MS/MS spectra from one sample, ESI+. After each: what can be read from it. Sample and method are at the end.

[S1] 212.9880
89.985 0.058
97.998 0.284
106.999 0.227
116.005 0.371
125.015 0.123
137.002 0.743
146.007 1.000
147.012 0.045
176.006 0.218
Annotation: Formula candidates: C8H6ClN2OS+ (score 0.67, explains 74%). Top candidate: [M+H]+ of C8H5ClN2OS. Observed at 106 s.

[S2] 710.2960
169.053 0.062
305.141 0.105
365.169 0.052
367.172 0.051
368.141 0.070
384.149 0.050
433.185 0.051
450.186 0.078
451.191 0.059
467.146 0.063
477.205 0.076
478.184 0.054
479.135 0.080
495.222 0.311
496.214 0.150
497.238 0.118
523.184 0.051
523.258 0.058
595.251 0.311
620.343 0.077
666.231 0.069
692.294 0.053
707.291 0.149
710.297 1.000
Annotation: Formula candidates: C41H44NO10+ (score 0.21, explains 85%). Observed at 191 s.

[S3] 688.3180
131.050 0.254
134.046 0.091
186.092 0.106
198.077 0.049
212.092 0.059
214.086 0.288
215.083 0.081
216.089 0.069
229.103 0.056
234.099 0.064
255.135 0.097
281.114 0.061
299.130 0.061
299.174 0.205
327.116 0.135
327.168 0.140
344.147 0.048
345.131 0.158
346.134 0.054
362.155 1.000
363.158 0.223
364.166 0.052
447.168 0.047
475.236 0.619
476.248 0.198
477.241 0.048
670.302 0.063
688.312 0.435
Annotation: Formula candidates: C32H50NO15+ (score 0.20, explains 97%). Observed at 194 s.

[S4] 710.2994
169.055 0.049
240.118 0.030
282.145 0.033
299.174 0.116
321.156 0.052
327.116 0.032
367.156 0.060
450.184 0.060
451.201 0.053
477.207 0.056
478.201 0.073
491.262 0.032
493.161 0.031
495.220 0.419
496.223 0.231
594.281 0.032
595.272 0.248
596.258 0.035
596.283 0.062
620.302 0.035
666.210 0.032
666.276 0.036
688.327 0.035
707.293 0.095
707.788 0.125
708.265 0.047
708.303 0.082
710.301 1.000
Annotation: Formula candidates: C34H48NO15+ (score 0.11, explains 73%). Observed at 209 s.

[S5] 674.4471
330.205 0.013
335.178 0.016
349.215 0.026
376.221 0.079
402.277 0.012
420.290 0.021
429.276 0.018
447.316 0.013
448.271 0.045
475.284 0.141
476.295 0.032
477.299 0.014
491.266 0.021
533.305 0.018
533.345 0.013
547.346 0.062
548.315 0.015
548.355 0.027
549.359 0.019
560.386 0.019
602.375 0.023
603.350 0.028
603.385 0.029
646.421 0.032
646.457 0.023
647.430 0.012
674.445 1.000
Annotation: Mass differences fit CO to 646.457, C2H4 to 646.421. Observed at 388 s.

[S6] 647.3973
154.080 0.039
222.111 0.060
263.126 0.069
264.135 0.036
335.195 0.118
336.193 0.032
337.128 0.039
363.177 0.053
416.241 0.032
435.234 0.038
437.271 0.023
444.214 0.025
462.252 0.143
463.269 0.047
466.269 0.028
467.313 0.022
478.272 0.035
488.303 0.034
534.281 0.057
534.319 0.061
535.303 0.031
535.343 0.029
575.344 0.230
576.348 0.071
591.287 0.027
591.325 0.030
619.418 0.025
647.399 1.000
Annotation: Peaks explained: 534.281 C25H41N3NaO8+, 444.214 C21H31N3NaO6+. Tentative composition C32H56N4NaO8+. Estimated probability 0.58. Observed at 414 s.

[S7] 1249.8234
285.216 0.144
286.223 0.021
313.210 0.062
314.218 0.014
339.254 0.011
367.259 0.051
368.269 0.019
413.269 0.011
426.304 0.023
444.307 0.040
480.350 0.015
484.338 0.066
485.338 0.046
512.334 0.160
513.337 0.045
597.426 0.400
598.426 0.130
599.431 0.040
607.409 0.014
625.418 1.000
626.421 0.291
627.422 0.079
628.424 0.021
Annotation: Composition C64H113N8O16+; not identified further. This ion alone may not settle the call. Much of the strong signal is not assigned to this ion. Observed at 418 s.

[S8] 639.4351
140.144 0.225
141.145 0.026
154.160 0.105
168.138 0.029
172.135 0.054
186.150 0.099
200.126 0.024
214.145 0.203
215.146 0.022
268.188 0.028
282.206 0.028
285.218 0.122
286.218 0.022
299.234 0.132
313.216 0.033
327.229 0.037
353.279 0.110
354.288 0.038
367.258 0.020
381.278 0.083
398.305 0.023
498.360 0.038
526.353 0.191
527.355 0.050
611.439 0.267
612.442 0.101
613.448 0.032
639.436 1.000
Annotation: Mass differences fit CO to 611.439. Low-mass fragments fit 172.135 C9H18NO2+, 154.160 C10H20N+, 140.144 C9H18N+. Observed at 435 s.

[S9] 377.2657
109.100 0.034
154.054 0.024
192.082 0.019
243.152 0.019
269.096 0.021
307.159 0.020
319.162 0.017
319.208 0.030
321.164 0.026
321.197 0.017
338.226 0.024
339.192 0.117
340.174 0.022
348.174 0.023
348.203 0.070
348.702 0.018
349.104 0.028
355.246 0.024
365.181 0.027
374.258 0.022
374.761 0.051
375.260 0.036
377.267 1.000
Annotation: Composition C21H38NaO4+; not identified further. This ion alone may not settle the call. Observed at 439 s.

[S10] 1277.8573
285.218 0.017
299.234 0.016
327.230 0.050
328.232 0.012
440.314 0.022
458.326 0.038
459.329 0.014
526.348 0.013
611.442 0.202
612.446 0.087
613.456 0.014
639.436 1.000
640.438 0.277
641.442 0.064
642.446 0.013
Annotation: Tentative composition C66H117N8O16+. This ion alone may not settle the call. Much of the strong signal is not assigned to this ion. Observed at 442 s.

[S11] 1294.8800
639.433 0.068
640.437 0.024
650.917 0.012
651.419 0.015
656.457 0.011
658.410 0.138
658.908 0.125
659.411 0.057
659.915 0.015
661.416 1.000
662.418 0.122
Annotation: Tentative composition C66H120N9O16+. This ion alone may not settle the call. Much of the strong signal is not assigned to this ion. Observed at 445 s.

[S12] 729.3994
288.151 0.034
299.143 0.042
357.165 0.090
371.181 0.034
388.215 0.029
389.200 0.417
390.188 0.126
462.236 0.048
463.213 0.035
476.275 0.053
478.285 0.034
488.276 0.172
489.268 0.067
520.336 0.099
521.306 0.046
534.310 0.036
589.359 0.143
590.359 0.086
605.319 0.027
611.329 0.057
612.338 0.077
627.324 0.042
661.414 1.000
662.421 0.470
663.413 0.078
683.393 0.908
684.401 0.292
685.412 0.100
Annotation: Mass differences fit CO2 to 685.412, CH2O2 to 683.393. Observed at 452 s.

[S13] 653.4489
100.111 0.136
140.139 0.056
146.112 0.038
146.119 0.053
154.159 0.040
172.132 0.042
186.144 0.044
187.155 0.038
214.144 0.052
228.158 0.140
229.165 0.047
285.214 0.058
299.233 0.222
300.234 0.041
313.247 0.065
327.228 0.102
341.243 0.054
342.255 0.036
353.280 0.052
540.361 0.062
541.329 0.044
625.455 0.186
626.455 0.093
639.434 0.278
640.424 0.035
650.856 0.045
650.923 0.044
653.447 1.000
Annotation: Peaks explained: 639.434 C33H59N4O8+, 625.455 C33H61N4O7+, 228.158 C12H22NO3+, 100.111 C6H14N+. Tentative composition C34H61N4O8+. Estimated probability 0.58. Observed at 454 s.
Possible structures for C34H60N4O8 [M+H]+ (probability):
  Sporidesmolide II, CCC(C)C1N=C(O)C(C(C)C)OC(=O)C(CC(C)C)N(C)C(=O)C(C(C)C)N=C(O)C(C(C)C)OC(=O)C(CC(C)C)N=C1O 0.38
  CC(C)CC1NC(=O)C(C(C)C)NC(=O)C(C(C)C)OC(=O)C(CC(C)C)N(C)C(=O)C(C(C)C)NC(=O)C(CC(C)C)OC1=O 0.12
  not listed 0.50

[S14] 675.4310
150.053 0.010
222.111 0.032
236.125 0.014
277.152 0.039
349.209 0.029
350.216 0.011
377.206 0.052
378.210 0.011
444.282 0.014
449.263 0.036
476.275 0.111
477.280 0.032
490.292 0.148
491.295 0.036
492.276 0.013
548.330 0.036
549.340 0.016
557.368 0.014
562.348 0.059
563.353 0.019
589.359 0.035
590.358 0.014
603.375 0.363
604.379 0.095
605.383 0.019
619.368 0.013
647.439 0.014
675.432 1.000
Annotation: Ion C34H60N4NaO8+, likely [M+Na]+ of C34H60N4O8; structure open. Observed at 455 s.

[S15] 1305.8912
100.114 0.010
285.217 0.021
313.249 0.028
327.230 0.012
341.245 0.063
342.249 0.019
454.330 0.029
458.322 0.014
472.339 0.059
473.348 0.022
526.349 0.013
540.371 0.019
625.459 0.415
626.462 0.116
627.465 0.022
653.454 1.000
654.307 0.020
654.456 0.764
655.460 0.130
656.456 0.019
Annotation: Composition C68H121N8O16+; not identified further. This ion alone may not settle the call. Much of the strong signal is not assigned to this ion. Observed at 457 s.

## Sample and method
Species named by the depositors: Fungi
MS platform: maXis
Study design: A collection of fungal isolates from varied environments profiled by LC-MS on a maXis instrument for the GNPS platform.
Method: maXis
Study: Fungi Collection
